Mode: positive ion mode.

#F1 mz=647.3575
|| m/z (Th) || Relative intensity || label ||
|| 144.074 || 6.90 ||  ||
|| 163.049 || 5.66 || C8H7N2O2+ ||
|| 177.086 || 33.50 ||  ||
|| 178.092 || 12.07 ||  ||
|| 188.950 || 6.90 ||  ||
|| 207.098 || 75.39 || C8H11N6O+ ||
|| 208.100 || 10.10 ||  ||
|| 212.948 || 6.40 ||  ||
|| 237.119 || 6.16 || C8H13N8O+ ||
|| 239.127 || 15.03 ||  ||
|| 269.141 || 13.31 ||  ||
|| 283.150 || 41.63 || C11H19N6O3+ ||
|| 284.150 || 15.52 ||  ||
|| 285.164 || 10.10 ||  ||
|| 301.159 || 16.75 ||  ||
|| 301.987 || 5.66 ||  ||
|| 307.931 || 6.90 ||  ||
|| 315.178 || 100.00 ||  ||
|| 316.184 || 28.32 ||  ||
|| 364.001 || 5.91 ||  ||
|| 443.187 || 6.40 ||  ||
|| 456.980 || 9.11 ||  ||
|| 550.297 || 6.40 ||  ||
|| 553.311 || 12.81 || C18H41N12O8+ (loss of C6H6O) ||
|| 615.330 || 5.91 || C23H43N12O8+ (loss of CH4O) ||
|| 628.843 || 7.64 ||  ||
|| 644.487 || 7.14 ||  ||
|| 645.123 || 6.40 ||  ||
Call: [M+H]+ of C24H46N12O9; best candidate, uncertain: COCN(COC)c1nc(NCOCNc2nc(N(COC)COC)nc(N(COC)COC)n2)nc(N(COC)COC)n1. This scan alone may not settle the call. It comes off at 6.1 min.
Possible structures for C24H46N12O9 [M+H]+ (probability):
52% COCN(COC)c1nc(NCOCNc2nc(N(COC)COC)nc(N(COC)COC)n2)nc(N(COC)COC)n1
48% other

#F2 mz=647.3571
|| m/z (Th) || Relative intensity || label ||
|| 163.075 || 7.85 || C10H11O2+ ||
|| 177.088 || 37.21 || C9H11N3O+• ||
|| 180.084 || 7.51 || C6H14NO5+ ||
|| 195.099 || 7.51 ||  ||
|| 207.094 || 25.93 ||  ||
|| 208.089 || 16.72 ||  ||
|| 217.137 || 9.56 ||  ||
|| 225.104 || 19.80 ||  ||
|| 239.150 || 9.22 || C11H19N4O2+ ||
|| 253.145 || 13.99 ||  ||
|| 254.028 || 7.85 || C10H8NO7+ ||
|| 269.137 || 8.87 ||  ||
|| 283.152 || 100.00 ||  ||
|| 284.152 || 17.41 ||  ||
|| 297.186 || 11.94 || C9H25N6O5+ ||
|| 301.156 || 10.24 ||  ||
|| 313.900 || 8.53 ||  ||
|| 315.139 || 9.90 ||  ||
|| 315.172 || 56.98 ||  ||
|| 325.121 || 7.85 ||  ||
|| 360.959 || 10.58 ||  ||
|| 460.050 || 8.19 ||  ||
|| 477.251 || 8.53 ||  ||
|| 529.639 || 11.60 ||  ||
|| 549.826 || 7.85 ||  ||
|| 553.295 || 11.26 || C23H39N9O7+• ||
|| 584.984 || 8.19 ||  ||
|| 645.555 || 8.53 ||  ||
Call: [M+H]+ of C24H46N12O9; best candidate, uncertain: COCN(COC)c1nc(NCOCNc2nc(N(COC)COC)nc(N(COC)COC)n2)nc(N(COC)COC)n1. This scan alone may not settle the call. It comes off at 6.2 min.
Possible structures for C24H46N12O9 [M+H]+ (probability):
52% COCN(COC)c1nc(NCOCNc2nc(N(COC)COC)nc(N(COC)COC)n2)nc(N(COC)COC)n1
48% other

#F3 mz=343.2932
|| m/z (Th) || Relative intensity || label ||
|| 121.064 || 6.35 || C8H9O+ ||
|| 148.064 || 6.35 ||  ||
|| 183.172 || 4.51 ||  ||
|| 215.053 || 6.97 ||  ||
|| 223.111 || 5.94 ||  ||
|| 240.230 || 100.00 || C15H30NO+ ||
|| 241.237 || 12.71 ||  ||
|| 243.008 || 4.92 ||  ||
|| 276.877 || 4.30 ||  ||
|| 287.179 || 4.92 ||  ||
|| 320.026 || 4.30 ||  ||
|| 341.105 || 5.53 ||  ||
Call: The ion is C19H39N2O3+. Class: Carboxylic acids and derivatives. This scan alone may not settle the call. It comes off at 6.5 min.

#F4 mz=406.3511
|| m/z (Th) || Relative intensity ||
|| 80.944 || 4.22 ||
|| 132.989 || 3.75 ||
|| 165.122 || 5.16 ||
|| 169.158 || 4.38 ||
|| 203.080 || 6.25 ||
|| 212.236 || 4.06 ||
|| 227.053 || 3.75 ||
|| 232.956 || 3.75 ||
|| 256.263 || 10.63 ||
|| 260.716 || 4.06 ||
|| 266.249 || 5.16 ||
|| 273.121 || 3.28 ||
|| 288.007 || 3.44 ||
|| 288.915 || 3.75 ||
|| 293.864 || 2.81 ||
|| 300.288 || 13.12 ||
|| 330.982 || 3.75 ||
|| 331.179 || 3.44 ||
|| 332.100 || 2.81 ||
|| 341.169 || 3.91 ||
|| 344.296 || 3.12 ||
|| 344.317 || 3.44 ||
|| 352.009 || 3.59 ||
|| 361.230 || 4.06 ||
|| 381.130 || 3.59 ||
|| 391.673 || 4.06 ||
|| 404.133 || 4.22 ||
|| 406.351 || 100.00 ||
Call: By mass alone: 169.158 C11H21O+, 165.122 C6H17N2O3+. Formula: undetermined. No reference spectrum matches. It comes off at 6.5 min.

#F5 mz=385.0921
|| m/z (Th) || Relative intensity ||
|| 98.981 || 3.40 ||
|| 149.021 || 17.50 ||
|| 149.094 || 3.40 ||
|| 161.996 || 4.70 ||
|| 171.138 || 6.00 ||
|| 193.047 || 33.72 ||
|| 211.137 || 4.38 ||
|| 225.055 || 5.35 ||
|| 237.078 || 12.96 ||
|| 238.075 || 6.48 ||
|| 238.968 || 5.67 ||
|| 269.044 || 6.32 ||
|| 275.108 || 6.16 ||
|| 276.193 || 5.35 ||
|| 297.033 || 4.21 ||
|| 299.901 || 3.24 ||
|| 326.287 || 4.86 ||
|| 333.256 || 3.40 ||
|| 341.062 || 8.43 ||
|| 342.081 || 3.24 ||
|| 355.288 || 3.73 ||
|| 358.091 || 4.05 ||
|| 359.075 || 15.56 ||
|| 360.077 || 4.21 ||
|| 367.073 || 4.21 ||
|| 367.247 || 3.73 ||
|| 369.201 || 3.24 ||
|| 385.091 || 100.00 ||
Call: Best ion formula, uncertain: C20H17O8+. This scan alone may not settle the call. It comes off at 6.6 min.

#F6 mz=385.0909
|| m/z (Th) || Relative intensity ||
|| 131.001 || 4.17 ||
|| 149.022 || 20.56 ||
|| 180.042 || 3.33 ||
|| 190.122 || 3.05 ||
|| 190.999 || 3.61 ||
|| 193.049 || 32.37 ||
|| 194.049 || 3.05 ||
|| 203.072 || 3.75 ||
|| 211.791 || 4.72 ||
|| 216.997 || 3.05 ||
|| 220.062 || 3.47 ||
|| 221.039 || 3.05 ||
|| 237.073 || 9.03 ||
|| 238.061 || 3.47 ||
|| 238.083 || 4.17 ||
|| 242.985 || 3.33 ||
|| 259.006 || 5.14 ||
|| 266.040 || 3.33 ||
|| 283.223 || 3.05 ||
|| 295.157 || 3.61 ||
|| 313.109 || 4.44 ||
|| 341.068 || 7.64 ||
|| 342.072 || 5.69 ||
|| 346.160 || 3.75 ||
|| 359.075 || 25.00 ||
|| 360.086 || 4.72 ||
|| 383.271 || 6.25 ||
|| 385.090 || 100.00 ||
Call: Best ion formula, uncertain: C20H17O8+. It comes off at 6.6 min.

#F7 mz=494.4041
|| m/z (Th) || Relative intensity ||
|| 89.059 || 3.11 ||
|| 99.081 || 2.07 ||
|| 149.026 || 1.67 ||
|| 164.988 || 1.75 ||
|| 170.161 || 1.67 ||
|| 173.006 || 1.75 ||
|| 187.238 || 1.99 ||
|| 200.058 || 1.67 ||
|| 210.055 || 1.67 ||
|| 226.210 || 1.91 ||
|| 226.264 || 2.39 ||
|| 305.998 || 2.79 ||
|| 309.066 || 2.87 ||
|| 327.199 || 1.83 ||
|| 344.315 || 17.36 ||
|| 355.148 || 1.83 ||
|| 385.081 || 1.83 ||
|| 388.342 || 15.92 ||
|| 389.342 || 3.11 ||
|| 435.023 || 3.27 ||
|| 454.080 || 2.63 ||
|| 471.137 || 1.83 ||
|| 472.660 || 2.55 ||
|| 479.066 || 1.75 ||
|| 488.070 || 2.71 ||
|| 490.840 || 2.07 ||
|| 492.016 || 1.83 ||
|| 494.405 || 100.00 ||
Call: By mass alone: 89.059 C4H9O2+. Often a marker: 89.059 (polyethylene glycol unit); isomers are possible. Formula: undetermined. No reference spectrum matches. It comes off at 6.6 min.

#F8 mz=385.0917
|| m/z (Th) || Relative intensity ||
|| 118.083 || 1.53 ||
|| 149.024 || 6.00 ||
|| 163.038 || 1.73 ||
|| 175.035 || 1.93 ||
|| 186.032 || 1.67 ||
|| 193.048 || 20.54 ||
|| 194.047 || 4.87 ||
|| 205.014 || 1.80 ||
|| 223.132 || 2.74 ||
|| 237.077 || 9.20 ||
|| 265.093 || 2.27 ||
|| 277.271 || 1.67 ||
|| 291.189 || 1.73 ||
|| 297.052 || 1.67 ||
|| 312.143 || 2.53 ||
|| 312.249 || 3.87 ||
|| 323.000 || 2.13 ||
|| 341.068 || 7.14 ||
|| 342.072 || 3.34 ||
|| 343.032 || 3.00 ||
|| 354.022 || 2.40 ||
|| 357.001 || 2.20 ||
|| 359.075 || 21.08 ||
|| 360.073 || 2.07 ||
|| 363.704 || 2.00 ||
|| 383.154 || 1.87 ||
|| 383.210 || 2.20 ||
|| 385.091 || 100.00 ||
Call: The ion is C20H17O8+. This scan alone may not settle the call. It comes off at 6.6 min.

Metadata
MS platform: maXis
Method: maXis
Run type: blank
Data set: Standards and Controls Relating to Belizean Sediment Metabolome Analysis
